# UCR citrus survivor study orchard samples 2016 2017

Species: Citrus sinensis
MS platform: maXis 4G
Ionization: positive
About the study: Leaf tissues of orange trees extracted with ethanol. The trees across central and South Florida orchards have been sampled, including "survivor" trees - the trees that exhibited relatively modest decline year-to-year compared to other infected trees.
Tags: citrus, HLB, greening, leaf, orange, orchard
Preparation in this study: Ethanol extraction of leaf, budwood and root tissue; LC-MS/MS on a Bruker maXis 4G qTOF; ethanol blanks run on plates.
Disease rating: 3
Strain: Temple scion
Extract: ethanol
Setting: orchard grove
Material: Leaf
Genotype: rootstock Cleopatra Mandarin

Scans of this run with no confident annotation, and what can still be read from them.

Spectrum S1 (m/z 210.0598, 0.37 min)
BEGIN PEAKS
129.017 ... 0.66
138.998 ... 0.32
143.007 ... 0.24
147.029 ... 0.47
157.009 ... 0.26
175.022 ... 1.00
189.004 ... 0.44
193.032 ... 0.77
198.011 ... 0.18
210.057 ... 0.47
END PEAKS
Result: Ion formula C6H12NO7+; adduct and structure open. This scan alone may not settle the call. (p = 0.98).
Assigned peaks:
210.057 C6H12NO7+ (precursor)
193.032 C6H9O7+ (loss of NH3)
175.022 C6H7O6+ (loss of H2O + NH3)
147.029 C5H7O5+ (loss of CH5NO2)
129.017 C5H5O4+ (loss of CH7NO3)

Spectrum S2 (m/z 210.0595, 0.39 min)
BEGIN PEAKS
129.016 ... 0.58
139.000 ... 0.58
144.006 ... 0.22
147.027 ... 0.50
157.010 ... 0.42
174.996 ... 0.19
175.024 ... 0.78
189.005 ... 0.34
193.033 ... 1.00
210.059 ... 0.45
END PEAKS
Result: Best ion formula, uncertain: C6H12NO7+. (p = 0.69).
Assigned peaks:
210.059 C6H12NO7+ (precursor)
193.033 C6H9O7+ (loss of NH3)
147.027 C5H7O5+ (loss of CH5NO2)
129.016 C5H5O4+ (loss of CH7NO3)
Candidates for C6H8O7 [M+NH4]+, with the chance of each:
Citric acid, O=C(O)CC(O)(CC(=O)O)C(=O)O, p=11%
none of these, p=89%

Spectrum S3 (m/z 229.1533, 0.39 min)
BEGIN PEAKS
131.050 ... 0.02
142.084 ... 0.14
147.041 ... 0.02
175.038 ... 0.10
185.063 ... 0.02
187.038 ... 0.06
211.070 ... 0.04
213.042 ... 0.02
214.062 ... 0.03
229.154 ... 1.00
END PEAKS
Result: Best ion formula, uncertain: C11H21N2O3+. This scan alone may not settle the call.

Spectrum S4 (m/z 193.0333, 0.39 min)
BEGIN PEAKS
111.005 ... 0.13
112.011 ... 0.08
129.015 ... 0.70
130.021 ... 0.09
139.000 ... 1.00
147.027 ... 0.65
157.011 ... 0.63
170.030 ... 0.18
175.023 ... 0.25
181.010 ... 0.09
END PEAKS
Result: Ion formula C6H9O7+; adduct and structure open. This scan alone may not settle the call.

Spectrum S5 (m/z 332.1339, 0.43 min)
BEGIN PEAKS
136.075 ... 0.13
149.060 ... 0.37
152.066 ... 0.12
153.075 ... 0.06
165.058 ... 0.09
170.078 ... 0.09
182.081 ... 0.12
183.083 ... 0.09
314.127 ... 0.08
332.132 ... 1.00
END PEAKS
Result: Best ion formula, uncertain: C14H22NO8+. This scan alone may not settle the call. (p = 0.88).
Assigned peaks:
332.132 C14H22NO8+ (precursor)
182.081 C9H12NO3+
153.075 C5H13O5+
149.060 C9H9O2+
136.075 C8H10NO+

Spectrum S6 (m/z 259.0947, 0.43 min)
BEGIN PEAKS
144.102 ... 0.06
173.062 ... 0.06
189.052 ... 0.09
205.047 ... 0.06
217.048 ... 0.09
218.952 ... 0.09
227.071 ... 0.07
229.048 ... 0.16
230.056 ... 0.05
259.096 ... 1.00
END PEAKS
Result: Ion formula C15H15O4+; adduct and structure open. This scan alone may not settle the call.

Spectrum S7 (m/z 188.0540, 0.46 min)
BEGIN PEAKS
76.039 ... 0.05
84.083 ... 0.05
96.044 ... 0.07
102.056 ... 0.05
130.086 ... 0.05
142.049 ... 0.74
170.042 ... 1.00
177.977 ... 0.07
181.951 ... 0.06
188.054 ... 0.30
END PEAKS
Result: Ion formula C7H10NO5+; adduct and structure open. This scan alone may not settle the call. (p = 0.98).
Assigned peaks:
188.054 C7H10NO5+ (precursor)
170.042 C7H8NO4+ (loss of H2O)
142.049 C6H8NO3+ (loss of CH2O2)
102.056 C4H8NO2+ (loss of C3H2O3)
96.044 C5H6NO+ (loss of C2H4O4)
76.039 C2H6NO2+
Candidates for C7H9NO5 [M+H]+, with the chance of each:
Macpca, O=C(O)CC(=O)NC1(C(=O)O)CC1, p=22%
none of these, p=78%

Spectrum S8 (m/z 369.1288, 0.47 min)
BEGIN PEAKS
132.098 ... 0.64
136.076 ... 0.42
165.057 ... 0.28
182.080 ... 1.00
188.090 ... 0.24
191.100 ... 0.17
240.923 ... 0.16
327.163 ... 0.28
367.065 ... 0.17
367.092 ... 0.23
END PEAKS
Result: Best ion formula, uncertain: C16H21N2O8+. This scan alone may not settle the call.

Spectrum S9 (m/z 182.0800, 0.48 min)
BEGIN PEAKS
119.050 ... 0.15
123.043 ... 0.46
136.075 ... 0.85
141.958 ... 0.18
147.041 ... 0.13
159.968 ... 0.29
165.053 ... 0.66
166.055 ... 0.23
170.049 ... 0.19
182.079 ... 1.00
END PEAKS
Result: Precursor loses NH3 to 165.053. Candidate ion formulas, none certain: C9H12NO3+, score 0.79. Top candidate: [M+H]+ of C9H11NO3. If C9H12NO3+: main product ions: 165.053 C9H9O3+, 136.075 C8H10NO+, 123.043 C7H7O2+, 119.050 C8H7O+. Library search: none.

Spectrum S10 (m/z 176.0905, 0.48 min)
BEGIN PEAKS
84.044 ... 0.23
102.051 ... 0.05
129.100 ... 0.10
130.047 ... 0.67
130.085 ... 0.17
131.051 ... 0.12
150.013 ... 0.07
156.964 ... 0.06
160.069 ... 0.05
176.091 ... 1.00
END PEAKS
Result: Ion formula C7H14NO4+; adduct and structure open. This scan alone may not settle the call.

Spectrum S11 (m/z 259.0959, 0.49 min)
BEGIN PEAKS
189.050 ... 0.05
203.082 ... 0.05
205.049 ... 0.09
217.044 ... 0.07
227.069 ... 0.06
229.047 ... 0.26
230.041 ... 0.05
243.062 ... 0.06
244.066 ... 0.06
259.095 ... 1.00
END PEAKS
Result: Ion formula C15H15O4+; adduct and structure open.

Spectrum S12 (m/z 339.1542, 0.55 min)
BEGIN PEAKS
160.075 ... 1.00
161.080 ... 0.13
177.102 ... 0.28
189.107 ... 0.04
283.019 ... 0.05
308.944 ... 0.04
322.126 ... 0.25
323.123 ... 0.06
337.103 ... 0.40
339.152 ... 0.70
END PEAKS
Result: C16H23N2O6+; most likely C16H22N2O6 as [M+H]+. No structure assigned. This scan alone may not settle the call. (p = 0.93).
Assigned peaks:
339.152 C16H23N2O6+ (precursor)
323.123 C15H19N2O6+ (loss of CH4)
322.126 C16H20NO6+ (loss of NH3)
177.102 C10H13N2O+
160.075 C10H10NO+
Candidates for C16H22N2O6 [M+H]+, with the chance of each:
NCCc1c[nH]c2ccc(OC3OC(CO)C(O)C(O)C3O)cc12 (in silico), p=8%
NCCc1cn(C2CC(O)C(O)C(O)(CO)O2)c2ccc(O)cc12, p=3%
none of these, p=89%

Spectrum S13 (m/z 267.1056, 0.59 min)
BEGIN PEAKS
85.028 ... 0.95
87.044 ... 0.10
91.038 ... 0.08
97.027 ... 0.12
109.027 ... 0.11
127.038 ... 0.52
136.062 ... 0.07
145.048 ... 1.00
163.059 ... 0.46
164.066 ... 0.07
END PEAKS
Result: Best ion formula, uncertain: C10H19O8+. (p = 0.57).
Assigned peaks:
163.059 C6H11O5+
145.048 C6H9O4+
127.038 C6H7O3+
109.027 C6H5O2+
97.027 C5H5O2+
91.038 C3H7O3+
87.044 C4H7O2+
85.028 C4H5O2+

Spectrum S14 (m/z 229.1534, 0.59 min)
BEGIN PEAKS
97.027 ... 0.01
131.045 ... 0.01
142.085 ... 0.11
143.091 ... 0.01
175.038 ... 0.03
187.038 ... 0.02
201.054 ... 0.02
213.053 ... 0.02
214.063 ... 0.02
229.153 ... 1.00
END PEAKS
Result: Best ion formula, uncertain: C11H21N2O3+. (p = 0.86).
Assigned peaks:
229.153 C11H21N2O3+ (precursor)
142.085 C7H12NO2+ (loss of C4H9NO)
131.045 C4H7N2O3+ (loss of C7H14)
97.027 C5H5O2+

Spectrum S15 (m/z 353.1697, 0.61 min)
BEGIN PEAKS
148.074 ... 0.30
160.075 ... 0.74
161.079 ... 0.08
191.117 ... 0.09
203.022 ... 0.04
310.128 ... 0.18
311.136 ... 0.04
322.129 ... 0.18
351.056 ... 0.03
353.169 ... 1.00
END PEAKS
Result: Tentatively CNCCc1c[nH]c2ccc(OC3OC(CO)C(O)C(O)C3O)cc12 or a related isomer (C17H24N2O6, [M+H]+). (p = 0.64).
Assigned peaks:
353.169 C17H25N2O6+ (precursor)
322.129 C16H20NO6+ (loss of CH5N)
310.128 C15H20NO6+ (loss of C2H5N)
191.117 C11H15N2O+
160.075 C10H10NO+
148.074 C9H10NO+
Candidates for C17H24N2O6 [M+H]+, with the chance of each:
CNCCc1c[nH]c2ccc(OC3OC(CO)C(O)C(O)C3O)cc12, p=64%
CNCCc1c[nH]c2cc(OC3OC(CO)C(O)C(O)C3O)ccc12 (in silico), p=3%
none of these, p=33%

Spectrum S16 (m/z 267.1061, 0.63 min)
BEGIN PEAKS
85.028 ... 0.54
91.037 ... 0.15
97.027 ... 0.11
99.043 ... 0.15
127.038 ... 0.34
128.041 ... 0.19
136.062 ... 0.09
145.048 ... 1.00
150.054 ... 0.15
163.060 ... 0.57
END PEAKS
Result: Best ion formula, uncertain: C10H19O8+. (p = 0.57).
Assigned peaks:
163.060 C6H11O5+
145.048 C6H9O4+
127.038 C6H7O3+
99.043 C5H7O2+
97.027 C5H5O2+
91.037 C3H7O3+
85.028 C4H5O2+

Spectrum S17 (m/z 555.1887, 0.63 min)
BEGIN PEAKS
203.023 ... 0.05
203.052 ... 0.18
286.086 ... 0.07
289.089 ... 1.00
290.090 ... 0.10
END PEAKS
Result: Best ion formula, uncertain: C20H36NaO16+. (p = 0.78)

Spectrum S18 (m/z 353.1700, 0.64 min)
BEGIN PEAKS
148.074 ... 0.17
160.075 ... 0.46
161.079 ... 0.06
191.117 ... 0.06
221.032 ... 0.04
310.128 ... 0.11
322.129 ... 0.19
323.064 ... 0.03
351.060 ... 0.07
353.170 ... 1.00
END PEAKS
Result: Tentatively CNCCc1c[nH]c2ccc(OC3OC(CO)C(O)C(O)C3O)cc12 or a related isomer (C17H24N2O6, [M+H]+). (p = 0.60).
Assigned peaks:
353.170 C17H25N2O6+ (precursor)
310.128 C15H20NO6+ (loss of C2H5N)
191.117 C11H15N2O+
160.075 C10H10NO+
148.074 C9H10NO+
Candidates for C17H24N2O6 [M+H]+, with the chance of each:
CNCCc1c[nH]c2ccc(OC3OC(CO)C(O)C(O)C3O)cc12, p=60%
CNCCc1c[nH]c2cc(OC3OC(CO)C(O)C(O)C3O)ccc12 (in silico), p=3%
none of these, p=37%

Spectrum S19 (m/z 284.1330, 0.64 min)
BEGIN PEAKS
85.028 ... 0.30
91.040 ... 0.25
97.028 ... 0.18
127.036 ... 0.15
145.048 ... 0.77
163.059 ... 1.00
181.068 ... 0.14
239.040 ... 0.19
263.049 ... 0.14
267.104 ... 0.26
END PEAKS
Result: Best ion formula, uncertain: C10H22NO8+. This scan alone may not settle the call. (p = 0.67).
Assigned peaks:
267.104 C10H19O8+ (loss of NH3)
181.068 C6H13O6+
163.059 C6H11O5+
145.048 C6H9O4+
97.028 C5H5O2+
91.040 C3H7O3+
85.028 C4H5O2+

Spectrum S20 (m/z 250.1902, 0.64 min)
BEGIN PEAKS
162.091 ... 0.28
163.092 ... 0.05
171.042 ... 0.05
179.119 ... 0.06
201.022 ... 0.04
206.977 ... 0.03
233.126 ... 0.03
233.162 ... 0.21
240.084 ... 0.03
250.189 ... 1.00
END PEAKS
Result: Best ion formula, uncertain: C14H24N3O+. (p = 0.58).
Assigned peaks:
250.189 C14H24N3O+ (precursor)
233.162 C14H21N2O+ (loss of NH3)
162.091 C10H12NO+ (loss of C4H12N2)
Candidates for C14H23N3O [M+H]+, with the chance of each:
N-[3-(4-aminobutylamino)propyl]benzamide, NCCCCNCCCNC(=O)c1ccccc1 (in silico), p=20%
none of these, p=80%

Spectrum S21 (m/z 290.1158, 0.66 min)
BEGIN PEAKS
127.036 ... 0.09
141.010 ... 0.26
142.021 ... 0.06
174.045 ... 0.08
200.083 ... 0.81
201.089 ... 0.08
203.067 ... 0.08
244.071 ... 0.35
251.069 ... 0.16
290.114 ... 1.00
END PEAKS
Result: Precursor loses C2H6O to 244.071. Candidate ion formulas, none certain: C12H21NO5P+, score 0.24. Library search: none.

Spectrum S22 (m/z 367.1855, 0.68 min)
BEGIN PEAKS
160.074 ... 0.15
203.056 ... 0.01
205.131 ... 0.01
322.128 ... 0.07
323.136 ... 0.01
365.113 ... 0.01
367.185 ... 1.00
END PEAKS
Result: Tentatively CN(C)CCc1c[nH]c2ccc(OC3OC(CO)C(O)C(O)C3O)cc12 or a related isomer (C18H26N2O6, [M+H]+). (p = 0.54).
Assigned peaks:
367.185 C18H27N2O6+ (precursor)
322.128 C16H20NO6+ (loss of C2H7N)
205.131 C12H17N2O+
160.074 C10H10NO+
Candidates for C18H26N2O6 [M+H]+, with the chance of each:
CN(C)CCc1c[nH]c2ccc(OC3OC(CO)C(O)C(O)C3O)cc12, p=54%
CN(C)CCc1c[nH]c2cc(OC3OC(CO)C(O)C(O)C3O)ccc12, p=18%
none of these, p=28%

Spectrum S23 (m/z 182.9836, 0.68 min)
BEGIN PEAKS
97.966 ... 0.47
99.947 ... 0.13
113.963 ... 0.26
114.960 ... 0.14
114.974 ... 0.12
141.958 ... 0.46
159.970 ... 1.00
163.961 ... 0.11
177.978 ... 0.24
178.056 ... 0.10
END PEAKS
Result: Likely inorganic or metal-containing ion. This scan alone may not settle the call. (p = 0.78)

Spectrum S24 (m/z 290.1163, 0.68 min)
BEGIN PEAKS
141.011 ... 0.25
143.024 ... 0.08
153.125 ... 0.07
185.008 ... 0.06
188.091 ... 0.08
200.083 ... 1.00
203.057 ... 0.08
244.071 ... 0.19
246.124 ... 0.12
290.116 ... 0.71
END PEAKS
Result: Precursor loses CO2 to 246.124, C2H6O to 244.071. Candidate ion formulas, none certain: C11H20N3O4S+, score 0.20. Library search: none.

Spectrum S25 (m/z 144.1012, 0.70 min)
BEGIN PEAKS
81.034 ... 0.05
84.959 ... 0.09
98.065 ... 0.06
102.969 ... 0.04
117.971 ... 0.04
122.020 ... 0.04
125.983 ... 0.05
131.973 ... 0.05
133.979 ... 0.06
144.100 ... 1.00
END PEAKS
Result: Best ion formula, uncertain: C7H14NO2+. This scan alone may not settle the call.

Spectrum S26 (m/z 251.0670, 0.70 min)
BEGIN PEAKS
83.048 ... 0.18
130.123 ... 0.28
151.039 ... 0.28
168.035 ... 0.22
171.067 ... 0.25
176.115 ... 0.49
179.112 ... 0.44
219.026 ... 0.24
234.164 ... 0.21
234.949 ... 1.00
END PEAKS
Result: Ion formula C14H12NaO3+; adduct and structure open. Another ion of the same compound would help confirm this.

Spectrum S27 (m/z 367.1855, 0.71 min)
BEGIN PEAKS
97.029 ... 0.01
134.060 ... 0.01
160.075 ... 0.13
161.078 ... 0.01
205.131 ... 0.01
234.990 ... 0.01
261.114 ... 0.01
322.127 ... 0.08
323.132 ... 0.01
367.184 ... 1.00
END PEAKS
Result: Tentatively CN(C)CCc1c[nH]c2ccc(OC3OC(CO)C(O)C(O)C3O)cc12 or a related isomer (C18H26N2O6, [M+H]+). (p = 0.54).
Assigned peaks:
367.184 C18H27N2O6+ (precursor)
322.127 C16H20NO6+ (loss of C2H7N)
205.131 C12H17N2O+
160.075 C10H10NO+
134.060 C8H8NO+
97.029 C5H5O2+
Candidates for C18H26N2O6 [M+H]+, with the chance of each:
CN(C)CCc1c[nH]c2ccc(OC3OC(CO)C(O)C(O)C3O)cc12, p=54%
CN(C)CCc1c[nH]c2cc(OC3OC(CO)C(O)C(O)C3O)ccc12, p=18%
none of these, p=28%

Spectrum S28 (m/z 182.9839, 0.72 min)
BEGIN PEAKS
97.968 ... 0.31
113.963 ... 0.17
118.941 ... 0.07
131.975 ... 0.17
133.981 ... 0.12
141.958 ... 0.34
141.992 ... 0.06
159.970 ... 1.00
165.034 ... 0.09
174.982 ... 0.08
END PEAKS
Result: Likely inorganic or metal-containing ion. (p = 0.80)

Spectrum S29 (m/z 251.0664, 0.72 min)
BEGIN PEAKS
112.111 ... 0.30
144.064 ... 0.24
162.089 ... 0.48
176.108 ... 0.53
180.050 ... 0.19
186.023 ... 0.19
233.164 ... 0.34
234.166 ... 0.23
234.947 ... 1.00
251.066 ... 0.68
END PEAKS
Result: Low-mass fragments fit 112.111 C7H14N+. No formula scored well. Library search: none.

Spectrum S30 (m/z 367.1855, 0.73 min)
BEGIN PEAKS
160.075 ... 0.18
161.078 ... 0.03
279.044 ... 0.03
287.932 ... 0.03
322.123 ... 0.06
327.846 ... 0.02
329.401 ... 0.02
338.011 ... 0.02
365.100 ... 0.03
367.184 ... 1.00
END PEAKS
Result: C18H27N2O6+; most likely C18H26N2O6 as [M+H]+. No structure assigned. This scan alone may not settle the call. (p = 0.93).
Assigned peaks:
367.184 C18H27N2O6+ (precursor)
322.123 C16H20NO6+ (loss of C2H7N)
160.075 C10H10NO+
Candidates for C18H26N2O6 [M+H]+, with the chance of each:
CN(C)CCc1c[nH]c2ccc(OC3OC(CO)C(O)C(O)C3O)cc12, p=48%
CN(C)CCc1c[nH]c2cc(OC3OC(CO)C(O)C(O)C3O)ccc12, p=17%
none of these, p=35%
